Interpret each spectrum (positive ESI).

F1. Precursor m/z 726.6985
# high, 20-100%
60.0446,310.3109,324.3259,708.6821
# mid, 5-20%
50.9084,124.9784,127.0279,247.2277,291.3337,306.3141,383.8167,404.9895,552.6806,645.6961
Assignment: Ion formula probably C45H92NO5+.

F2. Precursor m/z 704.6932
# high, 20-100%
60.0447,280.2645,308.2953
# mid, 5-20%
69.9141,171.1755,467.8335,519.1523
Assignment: Ranked ion formulas (unconfirmed): C46H90NO3+ 0.76. Under C46H90NO3+: peaks explained: 308.2953 C20H38NO+, 280.2645 C18H34NO+, 60.0447 C2H6NO+.

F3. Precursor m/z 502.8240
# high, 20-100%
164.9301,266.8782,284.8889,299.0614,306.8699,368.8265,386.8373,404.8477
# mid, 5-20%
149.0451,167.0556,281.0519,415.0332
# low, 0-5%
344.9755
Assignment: Reads as inorganic or metal-containing ion. This scan alone may not settle the call.

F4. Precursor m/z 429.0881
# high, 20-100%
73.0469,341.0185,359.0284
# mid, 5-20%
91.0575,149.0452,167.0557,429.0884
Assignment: Reads as siloxane background ion.

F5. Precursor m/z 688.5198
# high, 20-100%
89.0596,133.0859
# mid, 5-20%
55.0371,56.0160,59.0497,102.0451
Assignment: Ion C34H74NO12+, likely [M+NH4]+ of C34H70O12; structure open.
Annotated peaks: 59.0497 = C3H7O+; 89.0596 = C4H9O2+; 133.0859 = C6H13O3+

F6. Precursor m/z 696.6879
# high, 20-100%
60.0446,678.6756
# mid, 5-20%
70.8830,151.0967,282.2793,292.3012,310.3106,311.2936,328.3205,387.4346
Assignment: A weak lead: Cer 44:0;O3, C44H89NO4, [M+H]+.
Annotated peaks: 60.0446 = C2H6NO+; 151.0967 = C6H15O4+; 282.2793 = C18H36NO+; 310.3106 = C20H40NO+; 328.3205 = C20H42NO2+; 678.6756 = C44H88NO3+ (loss of H2O)

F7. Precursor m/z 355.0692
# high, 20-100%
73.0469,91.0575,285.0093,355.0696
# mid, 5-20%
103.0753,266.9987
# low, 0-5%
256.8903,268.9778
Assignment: Reads as siloxane background ion.

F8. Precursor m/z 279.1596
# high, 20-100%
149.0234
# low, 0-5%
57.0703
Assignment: Tentatively MEHP, CCCCC(CC)COC(=O)c1ccccc1C(=O)O (C16H22O4, [M+H]+). Likely class: Benzene and substituted derivatives.
Annotated peaks: 57.0703 = C4H9+; 149.0234 = C8H5O3+
Candidates for C16H22O4 [M+H]+, with the chance of each: MEHP, CCCCC(CC)COC(=O)c1ccccc1C(=O)O 65%; Octyl hydrogen phthalate, CCCCCCCCOC(=O)c1ccccc1C(=O)O 4%; not listed 31%

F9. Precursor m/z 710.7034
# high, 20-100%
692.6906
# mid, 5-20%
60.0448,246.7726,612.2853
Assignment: Likely the lipid Cer 45:0;O3 (C45H91NO4, [M+H]+).
Annotated peaks: 60.0448 = C2H6NO+; 692.6906 = C45H90NO3+ (loss of H2O)

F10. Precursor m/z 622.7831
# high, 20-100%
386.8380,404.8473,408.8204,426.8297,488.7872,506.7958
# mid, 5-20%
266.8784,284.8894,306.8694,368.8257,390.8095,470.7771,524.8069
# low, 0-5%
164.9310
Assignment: Reads as inorganic or metal-containing ion.

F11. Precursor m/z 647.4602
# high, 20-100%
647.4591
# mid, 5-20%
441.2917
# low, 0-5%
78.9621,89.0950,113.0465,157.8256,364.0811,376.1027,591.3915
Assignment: Likely Irgafos 168, CC(C)(C)c1ccc(OP(Oc2ccc(C(C)(C)C)cc2C(C)(C)C)Oc2ccc(C(C)(C)C)cc2C(C)(C)C)c(C(C)(C)C)c1 (C42H63O3P, [M+H]+).

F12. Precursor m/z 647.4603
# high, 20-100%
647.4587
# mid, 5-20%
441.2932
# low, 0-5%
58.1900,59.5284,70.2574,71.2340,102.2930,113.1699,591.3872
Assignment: Ion formula probably C42H64O3P+. This scan alone may not settle the call.

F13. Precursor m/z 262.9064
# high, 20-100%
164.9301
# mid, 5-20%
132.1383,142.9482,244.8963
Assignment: Reads as inorganic or metal-containing ion.

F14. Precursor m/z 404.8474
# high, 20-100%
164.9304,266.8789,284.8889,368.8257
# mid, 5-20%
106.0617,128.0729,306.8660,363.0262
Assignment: Reads as inorganic or metal-containing ion.

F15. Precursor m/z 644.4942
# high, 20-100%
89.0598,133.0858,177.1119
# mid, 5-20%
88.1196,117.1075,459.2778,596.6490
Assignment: Ion C32H70NO11+, likely [M+NH4]+ of C32H66O11; structure open. Likely class: Organooxygen compounds.
Annotated peaks: 89.0598 = C4H9O2+; 133.0858 = C6H13O3+; 177.1119 = C8H17O4+
Candidates for C32H66O11 [M+NH4]+, with the chance of each: CCCCCCCCCCCCOCCOCCOCCOCCOCCOCCOCCOCCOCCOCCO 37%; CC(C)CC(C)CC(CC(C)C)OCCOCCOCCOCCOCCOCCOCCOCCOCCOCCO 6%; CCCCCCCCCCC(C)OCCOCCOCCOCCOCCOCCOCCOCCOCCOCCO (in silico) 4%; not listed 53%

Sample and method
Organism: Homo sapiens
Instrument: Thermo Q Exactive Orbitrap
This injection: method: positive polarity, reversed-phase C18; material: LNCaP AI cells; extract: butanol-methanol (1:1); chromatography: Reversed phase; Acquity CSH C18 (100 x 2.1mm, 1.7um)
Study: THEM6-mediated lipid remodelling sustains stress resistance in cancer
